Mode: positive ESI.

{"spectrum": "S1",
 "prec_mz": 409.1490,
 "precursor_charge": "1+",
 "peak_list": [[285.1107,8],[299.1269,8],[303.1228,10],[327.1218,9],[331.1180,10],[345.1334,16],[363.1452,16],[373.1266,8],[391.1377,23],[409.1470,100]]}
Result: Ion C20H25O9+, likely [M+H]+ of C20H24O9; structure open. Estimated probability 0.84. Retention 257 s.
Assigned peaks: 285.1107 C17H17O4+; 299.1269 C18H19O4+; 303.1228 C17H19O5+; 327.1218 C19H19O5+ (loss of CH6O4); 331.1180 C18H19O6+ (loss of C2H6O3); 345.1334 C19H21O6+ (loss of CH2O2 + H2O); 373.1266 C20H21O7+ (loss of 2 H2O); 391.1377 C20H23O8+ (loss of H2O); 409.1470 C20H25O9+ (precursor)

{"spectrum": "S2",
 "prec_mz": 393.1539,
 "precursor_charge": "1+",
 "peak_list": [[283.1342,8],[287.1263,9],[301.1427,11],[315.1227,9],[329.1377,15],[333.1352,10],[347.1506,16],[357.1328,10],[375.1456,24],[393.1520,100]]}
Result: Ion C20H25O8+, likely [M+H]+ of C20H24O8; structure open. Estimated probability 0.85. Retention 278 s.
Assigned peaks: 287.1263 C17H19O4+; 301.1427 C18H21O4+ (loss of C2H4O4); 315.1227 C18H19O5+ (loss of C2H6O3); 329.1377 C19H21O5+ (loss of CH2O2 + H2O); 357.1328 C20H21O6+ (loss of 2 H2O); 393.1520 C20H25O8+ (precursor)

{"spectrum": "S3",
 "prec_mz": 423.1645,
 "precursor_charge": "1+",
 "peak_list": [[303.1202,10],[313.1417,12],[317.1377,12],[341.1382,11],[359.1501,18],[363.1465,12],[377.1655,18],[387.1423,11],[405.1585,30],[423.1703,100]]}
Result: Neutral losses: 2 H2O to 387.1423. No confident formula. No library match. Retention 264 s.

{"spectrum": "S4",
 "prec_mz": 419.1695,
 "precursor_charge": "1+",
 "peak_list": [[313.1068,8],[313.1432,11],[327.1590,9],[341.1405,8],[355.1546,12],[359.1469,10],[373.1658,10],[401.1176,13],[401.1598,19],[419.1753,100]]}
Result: Neutral losses: C2H4O2 to 359.1469. No confident formula. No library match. Retention 273 s.

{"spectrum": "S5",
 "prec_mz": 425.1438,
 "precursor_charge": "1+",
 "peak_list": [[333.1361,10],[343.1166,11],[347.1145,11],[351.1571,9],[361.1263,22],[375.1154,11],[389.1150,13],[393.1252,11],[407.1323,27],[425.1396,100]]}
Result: Neutral losses: H2O to 407.1323, CH2O2 + H2O to 361.1263. No confident formula. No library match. Retention 248 s.

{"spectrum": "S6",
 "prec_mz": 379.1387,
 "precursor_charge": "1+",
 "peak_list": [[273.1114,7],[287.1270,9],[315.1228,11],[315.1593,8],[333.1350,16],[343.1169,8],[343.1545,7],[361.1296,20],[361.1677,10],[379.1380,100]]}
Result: Ion formula probably C19H23O8+. Estimated probability 0.79. Retention 257 s.
Assigned peaks: 273.1114 C16H17O4+; 287.1270 C17H19O4+ (loss of C2H4O4); 315.1228 C18H19O5+ (loss of CH2O2 + H2O); 343.1169 C19H19O6+ (loss of 2 H2O); 379.1380 C19H23O8+ (precursor)

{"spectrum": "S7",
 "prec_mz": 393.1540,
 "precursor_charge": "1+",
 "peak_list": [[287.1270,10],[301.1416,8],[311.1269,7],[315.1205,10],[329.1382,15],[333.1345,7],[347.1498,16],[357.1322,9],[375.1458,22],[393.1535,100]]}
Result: Ion C20H25O8+, likely [M+H]+ of C20H24O8; structure open. Estimated probability 0.90. Retention 267 s.
Assigned peaks: 287.1270 C17H19O4+; 301.1416 C18H21O4+ (loss of C2H4O4); 311.1269 C19H19O4+ (loss of CH6O4); 315.1205 C18H19O5+ (loss of C2H6O3); 329.1382 C19H21O5+ (loss of CH2O2 + H2O); 357.1322 C20H21O6+ (loss of 2 H2O); 393.1535 C20H25O8+ (precursor)

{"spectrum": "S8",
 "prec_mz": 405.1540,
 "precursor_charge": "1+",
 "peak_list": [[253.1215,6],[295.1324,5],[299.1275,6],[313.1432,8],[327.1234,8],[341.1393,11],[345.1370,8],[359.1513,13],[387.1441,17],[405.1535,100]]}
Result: Ion formula probably C21H25O8+. The call may need more than this one scan. Estimated probability 0.58. Retention 257 s.
Assigned peaks: 253.1215 C17H17O2+; 295.1324 C19H19O3+; 299.1275 C18H19O4+; 313.1432 C19H21O4+ (loss of C2H4O4); 387.1441 C21H23O7+ (loss of H2O); 405.1535 C21H25O8+ (precursor)

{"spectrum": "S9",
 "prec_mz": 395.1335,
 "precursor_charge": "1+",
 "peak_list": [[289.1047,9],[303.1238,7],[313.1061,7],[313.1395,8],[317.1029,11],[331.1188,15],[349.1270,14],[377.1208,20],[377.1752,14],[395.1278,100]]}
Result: Neutral losses: H2O to 377.1208, CH2O2 to 349.1270. No confident formula. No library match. Retention 240 s.

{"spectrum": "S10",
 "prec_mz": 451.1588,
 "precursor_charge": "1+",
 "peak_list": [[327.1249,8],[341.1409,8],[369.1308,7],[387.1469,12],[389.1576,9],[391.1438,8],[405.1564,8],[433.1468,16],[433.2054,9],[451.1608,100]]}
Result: Ion formula C22H27O10+; adduct and structure open. A better scan would help confirm this. Retention 255 s.

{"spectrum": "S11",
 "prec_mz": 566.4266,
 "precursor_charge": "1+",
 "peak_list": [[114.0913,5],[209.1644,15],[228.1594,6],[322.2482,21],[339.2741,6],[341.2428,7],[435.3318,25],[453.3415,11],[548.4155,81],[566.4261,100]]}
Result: [M+H]+ of C30H55N5O5; best candidate, uncertain: O=C1CCCCCNC(=O)CCCCCNC(=O)CCCCCNC(=O)CCCCCNC(=O)CCCCCN1. Estimated probability 0.57. Retention 258 s.
Ranked candidates for C30H55N5O5 [M+H]+: 0.57 O=C1CCCCCNC(=O)CCCCCNC(=O)CCCCCNC(=O)CCCCCNC(=O)CCCCCN1; 0.43 something else
Assigned peaks: 114.0913 C6H12NO+; 209.1644 C12H21N2O+; 228.1594 C12H22NO3+; 322.2482 C18H32N3O2+; 339.2741 C18H35N4O2+; 341.2428 C18H33N2O4+; 435.3318 C24H43N4O3+; 453.3415 C24H45N4O4+; 548.4155 C30H54N5O4+ (loss of H2O); 566.4261 C30H56N5O5+ (precursor)

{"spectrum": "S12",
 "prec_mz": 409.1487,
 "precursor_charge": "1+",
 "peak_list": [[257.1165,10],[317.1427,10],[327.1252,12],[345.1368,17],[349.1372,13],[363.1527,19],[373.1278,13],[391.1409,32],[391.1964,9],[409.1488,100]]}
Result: Ion formula probably C20H25O9+. Retention 243 s.

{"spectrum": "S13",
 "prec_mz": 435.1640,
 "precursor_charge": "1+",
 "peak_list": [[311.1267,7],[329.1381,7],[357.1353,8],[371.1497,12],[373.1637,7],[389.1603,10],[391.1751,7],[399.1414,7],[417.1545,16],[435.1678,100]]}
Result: Neutral losses: 2 H2O to 399.1414. Candidate ion formulas, none certain: C23H23N4O5+ (score 0.17, explains 77%). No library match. Retention 270 s.

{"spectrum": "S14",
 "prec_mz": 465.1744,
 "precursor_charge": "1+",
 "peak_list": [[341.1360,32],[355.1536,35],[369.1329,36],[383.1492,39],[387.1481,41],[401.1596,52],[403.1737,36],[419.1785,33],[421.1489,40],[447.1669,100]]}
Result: No confident formula. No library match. Retention 269 s.

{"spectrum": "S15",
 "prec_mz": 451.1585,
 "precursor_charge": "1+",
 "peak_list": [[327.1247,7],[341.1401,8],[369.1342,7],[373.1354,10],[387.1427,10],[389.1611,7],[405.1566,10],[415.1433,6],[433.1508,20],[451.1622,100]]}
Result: Neutral losses: CH2O2 + H2O to 387.1427. No confident formula. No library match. Retention 250 s.

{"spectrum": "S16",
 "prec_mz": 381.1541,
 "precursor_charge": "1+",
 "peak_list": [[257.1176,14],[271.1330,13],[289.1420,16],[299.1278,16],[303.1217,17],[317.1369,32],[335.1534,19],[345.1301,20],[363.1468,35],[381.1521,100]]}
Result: Ion C19H25O8+, likely [M+H]+ of C19H24O8; structure open. Estimated probability 0.93. Retention 274 s.
Assigned peaks: 257.1176 C16H17O3+; 271.1330 C17H19O3+; 289.1420 C17H21O4+ (loss of C2H4O4); 299.1278 C18H19O4+ (loss of CH6O4); 303.1217 C17H19O5+ (loss of C2H6O3); 317.1369 C18H21O5+ (loss of CH2O2 + H2O); 345.1301 C19H21O6+ (loss of 2 H2O); 381.1521 C19H25O8+ (precursor)

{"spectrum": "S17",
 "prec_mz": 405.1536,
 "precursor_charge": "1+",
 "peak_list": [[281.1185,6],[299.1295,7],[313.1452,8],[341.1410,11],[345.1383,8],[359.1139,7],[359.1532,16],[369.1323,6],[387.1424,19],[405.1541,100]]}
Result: Neutral losses: H2O to 387.1424, 2 H2O to 369.1323. No confident formula. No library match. Retention 256 s.

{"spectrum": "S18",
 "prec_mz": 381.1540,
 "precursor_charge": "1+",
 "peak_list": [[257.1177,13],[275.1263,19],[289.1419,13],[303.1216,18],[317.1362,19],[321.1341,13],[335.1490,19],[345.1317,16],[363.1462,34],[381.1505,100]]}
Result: Ion C19H25O8+, likely [M+H]+ of C19H24O8; structure open. Estimated probability 0.93. Retention 272 s.
Assigned peaks: 275.1263 C16H19O4+; 289.1419 C17H21O4+ (loss of C2H4O4); 303.1216 C17H19O5+ (loss of C2H6O3); 317.1362 C18H21O5+ (loss of CH2O2 + H2O); 335.1490 C18H23O6+ (loss of CH2O2); 345.1317 C19H21O6+ (loss of 2 H2O); 381.1505 C19H25O8+ (precursor)

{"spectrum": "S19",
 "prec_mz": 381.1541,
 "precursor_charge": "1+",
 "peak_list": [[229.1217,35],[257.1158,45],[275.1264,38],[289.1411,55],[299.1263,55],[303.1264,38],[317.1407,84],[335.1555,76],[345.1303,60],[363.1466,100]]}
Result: No confident formula. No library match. Retention 252 s.

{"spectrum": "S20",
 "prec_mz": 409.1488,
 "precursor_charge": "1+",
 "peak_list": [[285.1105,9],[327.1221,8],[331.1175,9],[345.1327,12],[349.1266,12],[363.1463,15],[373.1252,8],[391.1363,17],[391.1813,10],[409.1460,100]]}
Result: Ion C20H25O9+, likely [M+H]+ of C20H24O9; structure open. Estimated probability 0.84. Retention 271 s.
Assigned peaks: 285.1105 C17H17O4+; 327.1221 C19H19O5+ (loss of CH6O4); 331.1175 C18H19O6+ (loss of C2H6O3); 345.1327 C19H21O6+ (loss of CH2O2 + H2O); 349.1266 C18H21O7+ (loss of C2H4O2); 373.1252 C20H21O7+ (loss of 2 H2O); 391.1363 C20H23O8+ (loss of H2O); 409.1460 C20H25O9+ (precursor)

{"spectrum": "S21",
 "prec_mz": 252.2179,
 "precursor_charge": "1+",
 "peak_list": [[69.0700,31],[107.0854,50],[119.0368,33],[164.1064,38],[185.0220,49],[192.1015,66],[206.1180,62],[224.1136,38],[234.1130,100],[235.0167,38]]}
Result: Ion formula probably C12H30NO4+. A better scan would help confirm this. Retention 253 s.

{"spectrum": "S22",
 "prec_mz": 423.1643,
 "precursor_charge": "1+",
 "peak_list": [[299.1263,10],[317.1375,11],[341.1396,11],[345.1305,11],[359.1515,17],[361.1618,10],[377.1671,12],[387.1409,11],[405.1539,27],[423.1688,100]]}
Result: Neutral losses: H2O to 405.1539, 2 H2O to 387.1409. No confident formula. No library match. Retention 278 s.

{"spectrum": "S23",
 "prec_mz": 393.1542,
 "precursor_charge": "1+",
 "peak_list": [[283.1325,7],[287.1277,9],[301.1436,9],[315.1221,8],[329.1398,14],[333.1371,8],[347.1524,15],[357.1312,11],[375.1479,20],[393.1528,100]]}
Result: Ion C20H25O8+, likely [M+H]+ of C20H24O8; structure open. Estimated probability 0.89. Retention 266 s.
Assigned peaks: 283.1325 C18H19O3+; 287.1277 C17H19O4+; 301.1436 C18H21O4+ (loss of C2H4O4); 315.1221 C18H19O5+ (loss of C2H6O3); 357.1312 C20H21O6+ (loss of 2 H2O); 393.1528 C20H25O8+ (precursor)

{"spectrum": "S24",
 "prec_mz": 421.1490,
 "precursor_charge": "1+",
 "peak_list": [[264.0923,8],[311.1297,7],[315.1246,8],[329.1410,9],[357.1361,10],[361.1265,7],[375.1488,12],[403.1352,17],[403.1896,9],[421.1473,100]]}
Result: Ion formula C21H25O9+; adduct and structure open. Retention 256 s.

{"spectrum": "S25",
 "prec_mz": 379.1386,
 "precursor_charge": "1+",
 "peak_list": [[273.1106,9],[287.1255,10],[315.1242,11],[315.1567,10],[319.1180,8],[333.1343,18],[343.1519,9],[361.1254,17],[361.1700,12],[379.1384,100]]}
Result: Ion formula probably C19H23O8+. Estimated probability 0.79. Retention 265 s.
Assigned peaks: 273.1106 C16H17O4+; 287.1255 C17H19O4+ (loss of C2H4O4); 319.1180 C17H19O6+ (loss of C2H4O2); 361.1254 C19H21O7+ (loss of H2O); 379.1384 C19H23O8+ (precursor)

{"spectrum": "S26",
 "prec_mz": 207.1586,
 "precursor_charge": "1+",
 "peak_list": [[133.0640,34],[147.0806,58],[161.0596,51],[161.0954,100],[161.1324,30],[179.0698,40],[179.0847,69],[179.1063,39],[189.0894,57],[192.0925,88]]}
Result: Ion formula probably C10H23O4+. A better scan would help confirm this. Retention 246 s.

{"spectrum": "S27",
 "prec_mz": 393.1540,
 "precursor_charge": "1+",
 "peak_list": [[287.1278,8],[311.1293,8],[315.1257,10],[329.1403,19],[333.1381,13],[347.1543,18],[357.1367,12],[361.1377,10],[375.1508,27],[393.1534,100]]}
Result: Ion formula C20H25O8+; adduct and structure open. A better scan would help confirm this. Retention 251 s.

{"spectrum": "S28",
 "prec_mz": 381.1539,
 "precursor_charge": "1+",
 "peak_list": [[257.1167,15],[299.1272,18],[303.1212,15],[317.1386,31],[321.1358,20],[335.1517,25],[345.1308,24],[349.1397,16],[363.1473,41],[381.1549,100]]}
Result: Ion C19H25O8+, likely [M+H]+ of C19H24O8; structure open. Estimated probability 0.94. Retention 262 s.
Assigned peaks: 257.1167 C16H17O3+; 299.1272 C18H19O4+ (loss of CH6O4); 303.1212 C17H19O5+ (loss of C2H6O3); 317.1386 C18H21O5+ (loss of CH2O2 + H2O); 345.1308 C19H21O6+ (loss of 2 H2O); 381.1549 C19H25O8+ (precursor)

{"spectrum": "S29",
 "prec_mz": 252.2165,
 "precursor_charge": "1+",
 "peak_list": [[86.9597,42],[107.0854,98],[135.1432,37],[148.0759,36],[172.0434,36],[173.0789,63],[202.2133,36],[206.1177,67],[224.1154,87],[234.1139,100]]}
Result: Ion formula probably C12H30NO4+. A better scan would help confirm this. Retention 241 s.

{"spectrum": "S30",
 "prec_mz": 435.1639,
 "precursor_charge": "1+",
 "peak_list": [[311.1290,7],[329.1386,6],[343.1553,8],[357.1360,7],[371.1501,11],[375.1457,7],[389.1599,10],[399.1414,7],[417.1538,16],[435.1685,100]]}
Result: Neutral losses: H2O to 417.1538, 2 H2O to 399.1414. Candidate ion formulas, none certain: C23H23N4O5+ (score 0.14, explains 81%). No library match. Retention 271 s.

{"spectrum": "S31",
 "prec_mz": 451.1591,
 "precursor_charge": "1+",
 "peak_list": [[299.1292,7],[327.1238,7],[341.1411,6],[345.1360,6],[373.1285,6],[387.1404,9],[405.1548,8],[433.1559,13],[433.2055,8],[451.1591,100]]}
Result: Ion formula C22H27O10+; adduct and structure open. A better scan would help confirm this. Retention 265 s.

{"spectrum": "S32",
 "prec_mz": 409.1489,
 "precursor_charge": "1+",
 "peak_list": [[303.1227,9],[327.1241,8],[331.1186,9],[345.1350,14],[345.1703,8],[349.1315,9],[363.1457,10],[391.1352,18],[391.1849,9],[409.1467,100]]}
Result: Ion formula C20H25O9+; adduct and structure open. A better scan would help confirm this. Retention 267 s.

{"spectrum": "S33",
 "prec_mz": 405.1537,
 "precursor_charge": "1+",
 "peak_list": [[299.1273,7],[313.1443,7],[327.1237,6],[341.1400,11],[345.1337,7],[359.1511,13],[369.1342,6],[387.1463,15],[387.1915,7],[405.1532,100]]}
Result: Ion formula probably C21H25O8+. A better scan would help confirm this. Retention 276 s.

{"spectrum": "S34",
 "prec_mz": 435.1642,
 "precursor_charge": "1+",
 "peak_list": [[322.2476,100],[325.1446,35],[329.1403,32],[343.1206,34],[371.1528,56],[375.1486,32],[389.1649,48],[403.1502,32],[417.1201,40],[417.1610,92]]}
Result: No confident formula. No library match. Retention 239 s.

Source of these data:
Source given for the study: environmental samples
Mass spectrometer: Q Exactive
This injection: setting: GOSHIP cruise, Pacific, deep water (>500 m); material: deep seawater dissolved organic matter
Dataset: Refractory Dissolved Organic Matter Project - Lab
